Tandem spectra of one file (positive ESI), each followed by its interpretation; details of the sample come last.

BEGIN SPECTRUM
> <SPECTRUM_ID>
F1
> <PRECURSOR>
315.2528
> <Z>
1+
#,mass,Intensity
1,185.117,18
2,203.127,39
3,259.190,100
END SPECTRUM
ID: [M+H]+ of C18H34O4, probably Dibutyl sebacate, CCCCOC(=O)CCCCCCCCC(=O)OCCCC. tR 30.3 min.
Peak formulas, by exact mass: 185.117 = C10H17O3+; 203.127 = C10H19O4+; 259.190 = C14H27O4+ (*OC(=O)CCCCCCCCC(=O)OCCCC)
Possible structures for C18H34O4 [M+H]+ (probability): 87% Dibutyl sebacate, CCCCOC(=O)CCCCCCCCC(=O)OCCCC; 13% none of these

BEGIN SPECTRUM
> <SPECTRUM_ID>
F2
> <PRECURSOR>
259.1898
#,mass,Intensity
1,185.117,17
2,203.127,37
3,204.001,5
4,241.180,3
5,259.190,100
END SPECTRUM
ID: Ion C14H27O4+, likely [M+H]+ of C14H26O4; structure open. This scan alone may not settle the call. tR 30.4 min.
Peak formulas, by exact mass: 185.117 = C10H17O3+; 203.127 = C10H19O4+; 241.180 = C14H25O3+; 259.190 = C14H27O4+ (precursor)
Possible structures for C14H26O4 [M+H]+ (probability): 8% dibutyladipate, CCCCOC(=O)CCCCC(=O)OCCCC; 4% Diisobutyl adipate, CC(C)COC(=O)CCCCC(=O)OCC(C)C; 3% 10-butoxy-10-oxodecanoic acid, CCCCOC(=O)CCCCCCCCC(=O)O (in silico); 85% none of these

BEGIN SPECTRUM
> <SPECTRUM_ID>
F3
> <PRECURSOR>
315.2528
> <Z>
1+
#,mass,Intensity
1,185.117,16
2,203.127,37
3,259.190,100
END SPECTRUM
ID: [M+H]+ of C18H34O4, probably Dibutyl sebacate, CCCCOC(=O)CCCCCCCCC(=O)OCCCC. Likely class: Fatty Acyls. tR 30.4 min.
Peak formulas, by exact mass: 185.117 = C10H17O3+; 203.127 = C10H19O4+; 259.190 = C14H27O4+ (*OC(=O)CCCCCCCCC(=O)OCCCC)
Possible structures for C18H34O4 [M+H]+ (probability): 87% Dibutyl sebacate, CCCCOC(=O)CCCCCCCCC(=O)OCCCC; 13% none of these

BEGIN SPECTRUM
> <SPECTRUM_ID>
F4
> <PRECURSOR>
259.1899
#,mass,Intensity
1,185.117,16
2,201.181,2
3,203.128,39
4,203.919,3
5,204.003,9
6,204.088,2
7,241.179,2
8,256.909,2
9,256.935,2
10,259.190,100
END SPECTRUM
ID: Ion C14H27O4+, likely [M+H]+ of C14H26O4; structure open. This scan alone may not settle the call. tR 30.5 min.
Peak formulas, by exact mass: 185.117 = C10H17O3+; 203.128 = C10H19O4+; 241.179 = C14H25O3+; 259.190 = C14H27O4+ (precursor)
Possible structures for C14H26O4 [M+H]+ (probability): 7% dibutyladipate, CCCCOC(=O)CCCCC(=O)OCCCC; 3% Diisobutyl adipate, CC(C)COC(=O)CCCCC(=O)OCC(C)C; 3% 10-butoxy-10-oxodecanoic acid, CCCCOC(=O)CCCCCCCCC(=O)O (in silico); 87% none of these

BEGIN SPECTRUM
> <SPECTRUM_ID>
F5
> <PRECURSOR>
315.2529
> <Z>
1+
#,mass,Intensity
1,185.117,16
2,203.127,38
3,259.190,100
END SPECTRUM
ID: [M+H]+ of C18H34O4, probably Dibutyl sebacate, CCCCOC(=O)CCCCCCCCC(=O)OCCCC. tR 30.6 min.
Peak formulas, by exact mass: 185.117 = C10H17O3+; 203.127 = C10H19O4+; 259.190 = C14H27O4+ (*OC(=O)CCCCCCCCC(=O)OCCCC)
Possible structures for C18H34O4 [M+H]+ (probability): 87% Dibutyl sebacate, CCCCOC(=O)CCCCCCCCC(=O)OCCCC; 13% none of these

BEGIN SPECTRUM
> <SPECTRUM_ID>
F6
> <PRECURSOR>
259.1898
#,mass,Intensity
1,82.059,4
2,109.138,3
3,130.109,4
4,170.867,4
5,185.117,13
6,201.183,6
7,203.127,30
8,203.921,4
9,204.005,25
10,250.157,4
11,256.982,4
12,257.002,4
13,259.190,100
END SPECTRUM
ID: Best ion formula, uncertain: C14H27O4+. This scan alone may not settle the call. tR 30.6 min.

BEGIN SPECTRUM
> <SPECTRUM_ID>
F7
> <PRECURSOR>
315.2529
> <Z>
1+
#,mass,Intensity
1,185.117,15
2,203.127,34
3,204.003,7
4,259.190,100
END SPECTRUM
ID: [M+H]+ of C18H34O4, probably Dibutyl sebacate, CCCCOC(=O)CCCCCCCCC(=O)OCCCC. Likely class: Fatty Acyls. tR 30.7 min.
Peak formulas, by exact mass: 185.117 = C10H17O3+; 203.127 = C10H19O4+; 259.190 = C14H27O4+ (*OC(=O)CCCCCCCCC(=O)OCCCC)
Possible structures for C18H34O4 [M+H]+ (probability): 86% Dibutyl sebacate, CCCCOC(=O)CCCCCCCCC(=O)OCCCC; 14% none of these

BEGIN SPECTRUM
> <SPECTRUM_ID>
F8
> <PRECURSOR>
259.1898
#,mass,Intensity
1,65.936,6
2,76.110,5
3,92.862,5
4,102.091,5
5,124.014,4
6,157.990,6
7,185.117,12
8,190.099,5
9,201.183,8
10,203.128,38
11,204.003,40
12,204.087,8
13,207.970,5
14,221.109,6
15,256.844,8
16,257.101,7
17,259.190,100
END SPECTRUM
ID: Best ion formula, uncertain: C14H27O4+. This scan alone may not settle the call. tR 30.7 min.

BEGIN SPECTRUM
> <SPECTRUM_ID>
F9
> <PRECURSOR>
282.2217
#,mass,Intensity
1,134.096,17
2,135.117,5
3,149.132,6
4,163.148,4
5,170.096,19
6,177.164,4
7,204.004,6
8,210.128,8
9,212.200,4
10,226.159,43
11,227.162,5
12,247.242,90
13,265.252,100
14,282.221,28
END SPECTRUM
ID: Ion C20H28N+, likely [M+H]+ of C20H27N; structure open. Much of the strong signal is not assigned to this ion. tR 30.8 min.

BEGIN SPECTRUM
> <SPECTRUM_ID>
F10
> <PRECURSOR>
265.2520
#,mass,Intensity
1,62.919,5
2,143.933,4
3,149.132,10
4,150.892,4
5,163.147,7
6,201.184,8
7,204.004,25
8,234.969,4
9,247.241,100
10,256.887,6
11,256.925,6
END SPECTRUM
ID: Tentative formulas, best first: C18H33O+ (28% of fragment height). Assuming C18H33O+: main product ions: 247.241 C18H31+, 163.147 C12H19+, 149.132 C11H17+. Mass differences fit H2O to 247.241. tR 30.9 min.

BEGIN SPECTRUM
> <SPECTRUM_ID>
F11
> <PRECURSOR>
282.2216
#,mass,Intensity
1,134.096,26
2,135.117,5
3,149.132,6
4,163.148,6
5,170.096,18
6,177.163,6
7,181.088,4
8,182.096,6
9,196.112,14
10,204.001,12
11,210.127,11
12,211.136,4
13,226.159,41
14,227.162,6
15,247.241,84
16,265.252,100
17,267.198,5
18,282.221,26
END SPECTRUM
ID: Ion C20H28N+, likely [M+H]+ of C20H27N; structure open. Much of the strong signal is not assigned to this ion. tR 30.9 min.

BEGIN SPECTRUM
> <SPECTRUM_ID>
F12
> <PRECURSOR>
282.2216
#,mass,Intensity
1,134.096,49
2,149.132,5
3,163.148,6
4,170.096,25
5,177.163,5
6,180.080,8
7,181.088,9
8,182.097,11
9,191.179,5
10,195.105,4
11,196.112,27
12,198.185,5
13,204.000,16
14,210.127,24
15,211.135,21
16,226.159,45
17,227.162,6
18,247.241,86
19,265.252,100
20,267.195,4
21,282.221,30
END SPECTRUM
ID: Ion C20H28N+, likely [M+H]+ of C20H27N; structure open. Likely class: Benzene and substituted derivatives. tR 31.0 min.
Peak formulas, by exact mass: 134.096 = C9H12N+; 149.132 = C11H17+; 163.148 = C12H19+; 170.096 = C12H12N+; 177.163 = C13H21+; 182.097 = C13H12N+; 191.179 = C14H23+; 196.112 = C14H14N+; 210.127 = C15H16N+; 211.135 = C15H17N+•; 226.159 = C16H20N+; 282.221 = C20H28N+ (precursor)

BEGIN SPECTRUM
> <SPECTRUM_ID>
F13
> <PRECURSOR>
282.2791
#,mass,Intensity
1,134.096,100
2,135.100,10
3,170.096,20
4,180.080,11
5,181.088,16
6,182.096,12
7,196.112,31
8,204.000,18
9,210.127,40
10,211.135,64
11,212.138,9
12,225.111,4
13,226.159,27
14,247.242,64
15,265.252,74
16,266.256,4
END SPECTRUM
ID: Best ion formula, uncertain: C18H36NO+. tR 31.0 min.

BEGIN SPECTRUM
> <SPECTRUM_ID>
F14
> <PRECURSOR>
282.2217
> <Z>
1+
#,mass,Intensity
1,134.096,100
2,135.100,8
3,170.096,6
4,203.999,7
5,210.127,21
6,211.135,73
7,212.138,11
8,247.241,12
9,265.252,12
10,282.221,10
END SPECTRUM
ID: Ion C20H28N+, likely [M+H]+ of C20H27N; structure open. This scan alone may not settle the call. tR 31.4 min.
Peak formulas, by exact mass: 134.096 = C9H12N+; 170.096 = C12H12N+; 210.127 = C15H16N+; 211.135 = C15H17N+•; 282.221 = C20H28N+ (precursor)
Possible structures for C20H27N [M+H]+ (probability): 23% N-phenyl-4-(2,4,4-trimethylpentan-2-yl)aniline, CC(C)(C)CC(C)(C)c1ccc(Nc2ccccc2)cc1; 15% DBDPA, CC(C)(C)c1ccc(Nc2ccc(C(C)(C)C)cc2)cc1; 6% 4-(2-methylheptan-2-yl)-N-phenylaniline, CCCCCC(C)(C)c1ccc(Nc2ccccc2)cc1; 56% none of these

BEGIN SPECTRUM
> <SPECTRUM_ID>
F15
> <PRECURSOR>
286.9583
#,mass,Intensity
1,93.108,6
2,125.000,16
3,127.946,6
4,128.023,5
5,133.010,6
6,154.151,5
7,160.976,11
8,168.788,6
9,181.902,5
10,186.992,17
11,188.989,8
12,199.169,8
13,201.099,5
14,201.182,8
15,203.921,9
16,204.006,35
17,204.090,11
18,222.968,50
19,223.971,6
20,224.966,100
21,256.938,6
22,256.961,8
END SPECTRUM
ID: Likely inorganic or metal-containing ion. tR 31.7 min.

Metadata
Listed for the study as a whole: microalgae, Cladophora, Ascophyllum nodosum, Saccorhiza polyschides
Mass spectrometer: LTQ Orbitrap
Preparation in this study: Cultures with HP-20 resin, cells and resin extracted with ethyl acetate, dissolved in methanol at 1 mg/mL; ACE C18 column, water/acetonitrile with 0.1% formic acid gradient, LTQ Orbitrap, positive ESI, data-dependent MS/MS.
Material: microalgal culture extract
Extract: ethyl acetate
Strain: CCAP 233-1
Title: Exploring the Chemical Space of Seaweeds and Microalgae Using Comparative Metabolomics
